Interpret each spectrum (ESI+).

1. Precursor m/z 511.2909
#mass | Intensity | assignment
349.2374 | 1000 | C21H33O4+
257.1902 | 993 | C18H25O+
173.1327 | 790 | C13H17+
159.1172 | 660 | C12H15+
131.0858 | 576 | C10H11+
239.1801 | 493 | C18H23+
145.1015 | 398 | C11H13+
117.0700 | 382 | C9H9+
197.1327 | 308 | C15H17+
169.1015 | 269 | C13H13+
183.1175 | 256 | C14H15+
133.1014 | 252 | C10H13+
85.0287 | 250 | C4H5O2+
91.0544 | 249 | C7H7+
171.1169 | 240 | C13H15+
119.0856 | 235 | C9H11+
157.1014 | 227 | C12H13+
105.0700 | 218 | C8H9+
Interpretation: A weak lead: MGMG 18:5, C27H42O9, [M+H]+. Estimated probability 0.67. RT = 3.9 min

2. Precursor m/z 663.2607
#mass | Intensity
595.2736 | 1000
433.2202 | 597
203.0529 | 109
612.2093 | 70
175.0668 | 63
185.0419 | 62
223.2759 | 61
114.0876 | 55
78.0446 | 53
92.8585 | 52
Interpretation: Formula candidates: C24H49NaO17P+ (74% of fragment height). The first would be C24H49O17P as [M+Na]+. Under C24H49NaO17P+: fragment formulas: 595.2736 C23H48O15P+, 203.0529 C6H12NaO6+, 185.0419 C6H10NaO5+. RT = 4.1 min

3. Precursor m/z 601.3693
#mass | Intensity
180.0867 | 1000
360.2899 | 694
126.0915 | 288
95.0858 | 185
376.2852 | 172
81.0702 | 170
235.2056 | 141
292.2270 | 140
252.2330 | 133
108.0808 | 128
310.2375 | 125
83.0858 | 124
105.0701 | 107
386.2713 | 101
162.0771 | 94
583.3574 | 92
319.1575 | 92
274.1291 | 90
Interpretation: Formula candidates: C30H53N2O10+ (92% of fragment height). The first would be C30H52N2O10 as [M+H]+. Under C30H53N2O10+: peaks explained: 583.3574 C30H51N2O9+, 376.2852 C23H38NO3+, 360.2899 C23H38NO2+, 310.2375 C18H32NO3+, 292.2270 C18H30NO2+, 274.1291 C12H20NO6+, 252.2330 C16H30NO+, 235.2056 C16H27O+, 180.0867 C6H14NO5+, 162.0771 C6H12NO4+, 126.0915 C7H12NO+, 108.0808 C7H10N+, 105.0701 C8H9+, 95.0858 C7H11+, 83.0858 C6H11+, 81.0702 C6H9+. RT = 4.5 min

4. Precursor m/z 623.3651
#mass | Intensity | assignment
299.2585 | 1000 | C18H35O3+
85.0286 | 661 | C4H5O2+
127.0390 | 300 | C6H7O3+
97.0287 | 191 | C5H5O2+
95.0856 | 165 | C7H11+
145.0496 | 163 | C6H9O4+
109.0284 | 147 | C6H5O2+
183.0657 | 126 | C9H11O4+
81.0701 | 125 | C6H9+
81.0339 | 107 | C5H5O+
99.0444 | 97 | C5H7O2+
97.1015 | 85 | C7H13+
91.0392 | 84 | C3H7O3+
111.1168 | 83 | C8H15+
443.3006 | 76 | C24H43O7+
123.1171 | 75 | 
109.1014 | 75 | C8H13+
103.0390 | 73 | C4H7O3+
Interpretation: Ion formula probably C30H55O13+. RT = 4.5 min

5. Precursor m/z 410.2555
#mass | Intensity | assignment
156.0326 | 1000 | C3H10NO4S+
138.0220 | 538 | C3H8NO3S+
392.2473 | 116 | C19H38NO5S+ loss of H2O
375.3091 | 31 | 
91.9038 | 30 | 
410.2535 | 30 | precursor
Interpretation: Ion C19H40NO6S+, likely [M+H]+ of C19H39NO6S; structure open. Estimated probability 0.81. RT = 4.6 min

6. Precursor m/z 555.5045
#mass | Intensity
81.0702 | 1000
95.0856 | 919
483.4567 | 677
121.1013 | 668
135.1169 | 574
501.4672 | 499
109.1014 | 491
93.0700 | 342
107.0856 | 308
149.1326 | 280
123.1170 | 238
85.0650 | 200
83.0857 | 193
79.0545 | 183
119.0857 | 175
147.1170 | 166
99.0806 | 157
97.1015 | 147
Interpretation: Small ions: 149.1326 C11H17+, 147.1170 C11H15+, 135.1169 C10H15+, 119.0857 C9H11+, 109.1014 C8H13+, 107.0856 C8H11+, 99.0806 C6H11O+, 97.1015 C7H13+, 95.0856 C7H11+, 93.0700 C7H9+, 85.0650 C5H9O+, 83.0857 C6H11+, 81.0702 C6H9+, 79.0545 C6H7+. RT = 4.6 min

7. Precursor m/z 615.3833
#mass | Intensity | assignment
180.0869 | 1000 | C6H14NO5+
374.3060 | 625 | C24H40NO2+
126.0913 | 261 | C7H12NO+
390.2991 | 194 | C24H40NO3+
108.0808 | 159 | C7H10N+
162.0758 | 158 | C6H12NO4+
306.2425 | 127 | C19H32NO2+
81.0701 | 125 | C6H9+
597.3780 | 117 | 
565.3492 | 112 | 
107.0856 | 105 | C8H11+
95.0856 | 105 | C7H11+
95.0492 | 104 | C6H7O+
471.3057 | 99 | C28H43N2O2S+
266.2477 | 94 | C17H32NO+
82.0654 | 92 | C5H8N+
304.1380 | 89 | C17H22NO2S+
91.9047 | 88 | 
Interpretation: Ion formula probably C35H55N2O5S+. Estimated probability 0.77. RT = 4.7 min

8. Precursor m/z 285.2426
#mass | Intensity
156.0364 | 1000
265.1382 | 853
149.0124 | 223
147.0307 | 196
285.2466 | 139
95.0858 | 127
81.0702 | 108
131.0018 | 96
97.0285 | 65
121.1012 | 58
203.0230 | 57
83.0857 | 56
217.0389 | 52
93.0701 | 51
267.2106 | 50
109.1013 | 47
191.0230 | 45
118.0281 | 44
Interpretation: Composition C17H33O3+; not identified further. This scan alone may not settle the call. Much of the strong signal is not assigned to this ion. RT = 4.8 min

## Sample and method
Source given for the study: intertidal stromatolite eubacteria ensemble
Instrument: Q Exactive
Preparation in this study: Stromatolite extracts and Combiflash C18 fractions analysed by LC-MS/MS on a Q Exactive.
Setting: intertidal pool
Title: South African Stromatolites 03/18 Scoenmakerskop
